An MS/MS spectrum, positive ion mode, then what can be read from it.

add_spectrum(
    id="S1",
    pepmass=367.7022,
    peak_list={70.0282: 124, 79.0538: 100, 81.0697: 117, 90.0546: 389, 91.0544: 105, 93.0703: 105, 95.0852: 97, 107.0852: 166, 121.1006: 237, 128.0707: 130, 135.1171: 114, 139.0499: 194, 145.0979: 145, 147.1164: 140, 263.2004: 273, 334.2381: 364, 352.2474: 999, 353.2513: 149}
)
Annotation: Low-mass fragments fit 147.1164 C11H15+, 139.0499 C6H7N2O2+, 135.1171 C10H15+, 128.0707 C6H10NO2+, 121.1006 C9H13+, 107.0852 C8H11+, 95.0852 C7H11+, 93.0703 C7H9+, 91.0544 C7H7+, 90.0546 C3H8NO2+, 81.0697 C6H9+, 79.0538 C6H7+, 70.0282 C3H4NO+. No confident formula. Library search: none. RT 587 s.

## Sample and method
Source: Burkholderia cenocepacia
Mass spectrometer: impact II
Extract: C18 SPE
Medium: M9 minimal medium
Method: positive mode, impact II
Strain: J2315
Data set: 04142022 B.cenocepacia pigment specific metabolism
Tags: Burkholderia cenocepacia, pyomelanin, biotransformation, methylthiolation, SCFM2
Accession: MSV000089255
